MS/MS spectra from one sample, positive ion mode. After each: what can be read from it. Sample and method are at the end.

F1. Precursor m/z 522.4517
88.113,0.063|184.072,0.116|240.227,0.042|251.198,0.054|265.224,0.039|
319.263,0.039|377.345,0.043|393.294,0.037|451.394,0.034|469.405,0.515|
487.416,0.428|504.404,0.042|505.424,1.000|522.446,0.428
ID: Candidate ion formulas, none certain: C32H60NO4+ (score 0.91, explains 59%). Under C32H60NO4+: peaks explained: 505.424 C32H57O4+, 487.416 C32H55O3+, 469.405 C32H53O2+, 377.345 C25H45O2+. Mass differences fit NH3 to 505.424, H2O + NH3 to 487.416. Elutes at 2.9 min.

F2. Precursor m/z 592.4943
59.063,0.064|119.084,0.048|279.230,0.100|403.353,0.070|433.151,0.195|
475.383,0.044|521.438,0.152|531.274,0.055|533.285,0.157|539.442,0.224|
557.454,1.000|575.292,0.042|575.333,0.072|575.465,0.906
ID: Ion formula probably C36H66NO5+. A better scan would help confirm this. Elutes at 2.9 min.

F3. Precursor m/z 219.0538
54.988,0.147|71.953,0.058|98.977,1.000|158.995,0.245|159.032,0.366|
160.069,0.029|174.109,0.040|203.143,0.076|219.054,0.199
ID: Reads as metal adduct ion. Elutes at 3.0 min.

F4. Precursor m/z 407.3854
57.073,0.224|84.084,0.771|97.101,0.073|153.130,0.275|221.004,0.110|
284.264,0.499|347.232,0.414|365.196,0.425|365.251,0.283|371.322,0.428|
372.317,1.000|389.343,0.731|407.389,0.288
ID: Ion formula probably C27H51O2+. May be an in-source fragment. Elutes at 3.0 min.

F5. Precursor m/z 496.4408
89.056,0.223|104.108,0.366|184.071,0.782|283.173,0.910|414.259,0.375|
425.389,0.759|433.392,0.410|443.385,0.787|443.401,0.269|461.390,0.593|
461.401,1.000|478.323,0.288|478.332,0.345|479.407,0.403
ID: Fragments with one fitting formula: 104.108 C5H14NO+. Often a marker: 104.108 (choline); isomers are possible. Elutes at 3.0 min.

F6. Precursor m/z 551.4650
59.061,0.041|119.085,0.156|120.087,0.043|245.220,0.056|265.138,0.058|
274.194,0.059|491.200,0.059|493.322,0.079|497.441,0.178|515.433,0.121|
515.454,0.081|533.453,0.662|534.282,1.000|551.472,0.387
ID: Ion formula probably C34H63O5+. This ion alone may not settle the call. Elutes at 3.0 min.

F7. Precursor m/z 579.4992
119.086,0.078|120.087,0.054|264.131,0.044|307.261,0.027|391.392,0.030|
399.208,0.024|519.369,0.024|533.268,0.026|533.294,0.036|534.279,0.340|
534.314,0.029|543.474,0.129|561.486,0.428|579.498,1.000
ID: Ion formula probably C36H67O5+. A better scan would help confirm this. Elutes at 3.0 min.

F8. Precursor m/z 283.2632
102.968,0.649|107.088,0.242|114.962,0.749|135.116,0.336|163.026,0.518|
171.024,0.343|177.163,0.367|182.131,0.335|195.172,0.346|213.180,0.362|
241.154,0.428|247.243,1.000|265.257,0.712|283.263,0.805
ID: Ion formula C18H35O2+; adduct and structure open. Much of the strong signal is not assigned to this ion. Elutes at 3.0 min.

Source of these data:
Source: Homo sapiens
Study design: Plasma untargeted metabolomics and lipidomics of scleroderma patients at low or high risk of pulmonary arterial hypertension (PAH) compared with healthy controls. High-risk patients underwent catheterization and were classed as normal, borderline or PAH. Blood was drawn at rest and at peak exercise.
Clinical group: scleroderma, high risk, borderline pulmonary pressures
Treatment: peak exercise
Material: plasma
Method: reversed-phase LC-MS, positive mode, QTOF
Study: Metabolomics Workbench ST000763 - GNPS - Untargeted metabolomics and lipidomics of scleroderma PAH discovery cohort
